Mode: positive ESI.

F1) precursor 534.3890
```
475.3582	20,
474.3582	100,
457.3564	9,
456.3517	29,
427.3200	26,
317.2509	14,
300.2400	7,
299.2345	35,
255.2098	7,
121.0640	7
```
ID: Mass differences fit C2H4O2 to 474.3582. Likely formula C31H51NO6 ([M+H]+, ion C31H52NO6+). RT = 4.7 min

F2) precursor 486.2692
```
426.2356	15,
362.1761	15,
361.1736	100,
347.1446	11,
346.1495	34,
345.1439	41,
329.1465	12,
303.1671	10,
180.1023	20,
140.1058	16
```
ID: Likely formula C26H35N3O6 ([M+H]+, ion C26H36N3O6+). RT = 4.8 min

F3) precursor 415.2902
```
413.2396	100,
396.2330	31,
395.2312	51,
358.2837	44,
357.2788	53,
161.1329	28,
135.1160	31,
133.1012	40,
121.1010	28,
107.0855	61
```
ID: Best ion formula, uncertain: C26H39O4+. Possibly formed in the source. RT = 6.0 min

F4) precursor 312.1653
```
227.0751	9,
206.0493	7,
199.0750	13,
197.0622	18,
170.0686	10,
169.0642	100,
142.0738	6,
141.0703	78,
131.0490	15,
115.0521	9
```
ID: Best ion formula, uncertain: C16H26NO3S+. RT = 6.0 min

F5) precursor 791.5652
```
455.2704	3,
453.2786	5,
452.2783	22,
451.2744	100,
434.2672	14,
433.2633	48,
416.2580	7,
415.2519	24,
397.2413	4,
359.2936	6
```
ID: Best ion formula, uncertain: C48H80KO6+. This ion alone may not settle the call. RT = 6.9 min

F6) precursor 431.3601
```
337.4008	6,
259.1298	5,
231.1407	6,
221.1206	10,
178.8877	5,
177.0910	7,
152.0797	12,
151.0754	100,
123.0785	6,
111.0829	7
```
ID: Best ion formula, uncertain: C28H47O3+. RT = 7.5 min.
Structure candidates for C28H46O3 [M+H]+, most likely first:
- 8% Cc1c(O)cc2c(c1C)OC(C)(C(=O)CCC(C)CCCC(C)CCCC(C)C)CC2 (in silico)
- 5% Cc1c(O)cc2c(c1C)OC(C)(CCCC(C)CCCC(C)CCCC(C)C)CC2=O
- 4% Cc1cc(O)c(C=O)c2c1OC(C)(CCCC(C)CCCC(C)CCCC(C)C)CC2
- 3% Cc1c(O)cc2c(c1C)OC(C)(CCCC(C)CCCC(C)CCCC(C)C=O)CC2 (in silico)
- 80% none of these

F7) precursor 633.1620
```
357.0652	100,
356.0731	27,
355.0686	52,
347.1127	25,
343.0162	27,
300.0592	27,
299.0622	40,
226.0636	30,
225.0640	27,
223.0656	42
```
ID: Reads as siloxane background ion. A better scan would help confirm this. RT = 9.0 min

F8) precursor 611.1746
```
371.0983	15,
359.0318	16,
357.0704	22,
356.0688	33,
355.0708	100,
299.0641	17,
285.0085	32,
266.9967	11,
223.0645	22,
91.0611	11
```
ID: Reads as siloxane background ion. RT = 9.0 min

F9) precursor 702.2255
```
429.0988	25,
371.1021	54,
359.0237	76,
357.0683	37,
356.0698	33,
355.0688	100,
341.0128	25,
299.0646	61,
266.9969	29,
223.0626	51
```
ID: Reads as siloxane background ion. A better scan would help confirm this. RT = 9.5 min

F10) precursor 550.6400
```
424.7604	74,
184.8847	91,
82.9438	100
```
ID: Reads as inorganic or metal-containing ion. A better scan would help confirm this. RT = 9.7 min

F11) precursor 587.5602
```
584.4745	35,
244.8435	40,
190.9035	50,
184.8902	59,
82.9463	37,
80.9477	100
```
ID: Reads as inorganic or metal-containing ion. A better scan would help confirm this. RT = 9.7 min

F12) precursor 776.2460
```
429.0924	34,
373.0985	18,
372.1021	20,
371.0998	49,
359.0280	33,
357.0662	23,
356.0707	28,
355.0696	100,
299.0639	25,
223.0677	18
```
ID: Reads as siloxane background ion. RT = 10.0 min

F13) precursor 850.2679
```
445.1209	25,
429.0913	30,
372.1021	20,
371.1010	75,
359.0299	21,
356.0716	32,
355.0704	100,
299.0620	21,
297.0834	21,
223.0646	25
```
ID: Reads as siloxane background ion. RT = 10.4 min

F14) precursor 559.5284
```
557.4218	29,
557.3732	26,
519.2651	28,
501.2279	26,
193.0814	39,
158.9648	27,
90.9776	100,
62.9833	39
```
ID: Reads as inorganic or metal-containing ion. A better scan would help confirm this. RT = 11.4 min

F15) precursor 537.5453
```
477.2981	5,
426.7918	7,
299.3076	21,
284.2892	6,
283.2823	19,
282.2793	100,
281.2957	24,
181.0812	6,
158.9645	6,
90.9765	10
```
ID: [M+H]+ of C34H68N2O2; a weak lead is N-[2-(hexadecanoylamino)ethyl]hexadecanamide, CCCCCCCCCCCCCCCC(=O)NCCNC(=O)CCCCCCCCCCCCCCC or something close to it. Likely class: Fatty Acyls. RT = 11.4 min.
Structure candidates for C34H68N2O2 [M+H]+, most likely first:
- 62% N-[2-(hexadecanoylamino)ethyl]hexadecanamide, CCCCCCCCCCCCCCCC(=O)NCCNC(=O)CCCCCCCCCCCCCCC
- 38% none of these

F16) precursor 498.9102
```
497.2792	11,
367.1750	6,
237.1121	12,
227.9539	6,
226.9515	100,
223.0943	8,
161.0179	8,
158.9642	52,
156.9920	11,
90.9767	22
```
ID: Reads as inorganic or metal-containing ion. A better scan would help confirm this. RT = 11.6 min

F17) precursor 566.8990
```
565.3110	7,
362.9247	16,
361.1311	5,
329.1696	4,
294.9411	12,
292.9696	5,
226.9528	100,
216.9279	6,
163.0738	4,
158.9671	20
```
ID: Reads as inorganic or metal-containing ion. RT = 11.8 min

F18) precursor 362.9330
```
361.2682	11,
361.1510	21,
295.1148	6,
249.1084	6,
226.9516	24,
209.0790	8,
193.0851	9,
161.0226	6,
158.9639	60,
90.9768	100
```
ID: Reads as inorganic or metal-containing ion. RT = 11.9 min

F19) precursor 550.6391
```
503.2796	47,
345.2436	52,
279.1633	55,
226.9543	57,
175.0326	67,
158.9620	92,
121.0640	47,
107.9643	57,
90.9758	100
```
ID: Reads as inorganic or metal-containing ion. A better scan would help confirm this. RT = 11.9 min

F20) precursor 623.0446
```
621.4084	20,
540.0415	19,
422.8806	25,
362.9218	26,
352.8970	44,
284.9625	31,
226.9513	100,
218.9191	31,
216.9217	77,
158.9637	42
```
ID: Reads as inorganic or metal-containing ion. A better scan would help confirm this. RT = 11.9 min

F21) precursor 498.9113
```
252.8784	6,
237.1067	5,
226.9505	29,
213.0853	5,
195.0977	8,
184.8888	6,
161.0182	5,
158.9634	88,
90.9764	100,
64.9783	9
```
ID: Reads as inorganic or metal-containing ion. RT = 12.1 min

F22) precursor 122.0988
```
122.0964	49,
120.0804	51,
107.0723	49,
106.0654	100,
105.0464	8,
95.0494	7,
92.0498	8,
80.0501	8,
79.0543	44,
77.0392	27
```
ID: Mass differences fit C2H7N to 77.0392. Likely formula C8H11N ([M+H]+, ion C8H12N+). RT = 12.1 min.
Structure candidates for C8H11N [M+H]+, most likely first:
- 25% 2,4,6-Trimethylpyridine, Cc1cc(C)nc(C)c1
- 7% 2,4-Dimethylaniline, Cc1ccc(N)c(C)c1
- 4% N,N-Dimethylaniline, CN(C)c1ccccc1
- 64% none of these

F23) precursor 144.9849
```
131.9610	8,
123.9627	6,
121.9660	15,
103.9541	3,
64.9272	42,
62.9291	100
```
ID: Reads as inorganic or metal-containing ion. RT = 12.1 min

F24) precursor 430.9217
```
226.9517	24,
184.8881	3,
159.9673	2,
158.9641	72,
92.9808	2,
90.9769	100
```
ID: Reads as inorganic or metal-containing ion. RT = 12.1 min

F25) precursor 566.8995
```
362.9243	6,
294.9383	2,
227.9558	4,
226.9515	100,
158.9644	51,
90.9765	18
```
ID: Reads as inorganic or metal-containing ion. RT = 12.1 min

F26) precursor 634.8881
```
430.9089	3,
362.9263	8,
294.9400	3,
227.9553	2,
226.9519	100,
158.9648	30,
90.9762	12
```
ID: Reads as inorganic or metal-containing ion. RT = 12.1 min

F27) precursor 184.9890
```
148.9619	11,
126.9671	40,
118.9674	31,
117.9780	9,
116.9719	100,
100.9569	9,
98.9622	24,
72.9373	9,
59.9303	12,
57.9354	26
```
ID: Reads as inorganic or metal-containing ion. RT = 12.2 min

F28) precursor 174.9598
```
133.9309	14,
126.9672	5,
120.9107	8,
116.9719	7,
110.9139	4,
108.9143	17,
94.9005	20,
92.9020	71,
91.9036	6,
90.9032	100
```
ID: Reads as inorganic or metal-containing ion. RT = 12.2 min

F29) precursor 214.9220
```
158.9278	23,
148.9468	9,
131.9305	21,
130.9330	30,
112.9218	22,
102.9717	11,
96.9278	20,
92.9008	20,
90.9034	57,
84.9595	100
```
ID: Reads as inorganic or metal-containing ion. RT = 12.3 min

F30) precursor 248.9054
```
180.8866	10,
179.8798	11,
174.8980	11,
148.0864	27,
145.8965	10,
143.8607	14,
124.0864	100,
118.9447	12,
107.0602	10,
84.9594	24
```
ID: Reads as inorganic or metal-containing ion. RT = 12.3 min

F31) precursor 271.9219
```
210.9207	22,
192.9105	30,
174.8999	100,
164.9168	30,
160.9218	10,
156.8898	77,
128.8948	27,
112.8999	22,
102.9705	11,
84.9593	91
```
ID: Reads as inorganic or metal-containing ion. RT = 12.3 min

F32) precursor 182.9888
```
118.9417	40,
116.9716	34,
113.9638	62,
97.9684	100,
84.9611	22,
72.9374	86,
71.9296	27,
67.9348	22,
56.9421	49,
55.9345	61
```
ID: Reads as inorganic or metal-containing ion. RT = 12.3 min

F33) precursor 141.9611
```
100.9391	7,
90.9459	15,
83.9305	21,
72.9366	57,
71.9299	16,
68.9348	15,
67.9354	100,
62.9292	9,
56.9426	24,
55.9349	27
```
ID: Reads as inorganic or metal-containing ion. RT = 12.3 min

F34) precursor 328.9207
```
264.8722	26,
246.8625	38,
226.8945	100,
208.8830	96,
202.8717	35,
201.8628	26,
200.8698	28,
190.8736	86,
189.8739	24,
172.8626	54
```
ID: Reads as inorganic or metal-containing ion. RT = 12.3 min

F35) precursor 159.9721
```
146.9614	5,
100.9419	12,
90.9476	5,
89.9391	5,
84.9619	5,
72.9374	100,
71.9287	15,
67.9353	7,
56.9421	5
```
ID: Reads as inorganic or metal-containing ion. RT = 12.4 min

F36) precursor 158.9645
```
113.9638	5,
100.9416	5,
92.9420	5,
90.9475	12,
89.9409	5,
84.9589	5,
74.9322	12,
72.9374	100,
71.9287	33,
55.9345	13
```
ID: Reads as inorganic or metal-containing ion. RT = 12.4 min

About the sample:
Sample origin: Homo sapiens
Mass spectrometer: maXis
Preparation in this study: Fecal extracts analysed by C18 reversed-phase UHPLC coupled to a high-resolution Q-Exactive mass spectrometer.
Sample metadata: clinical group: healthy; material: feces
Dataset: IBD Severity Part 2 Human Samples
Keywords: Human, IBD, Fecal, Serum
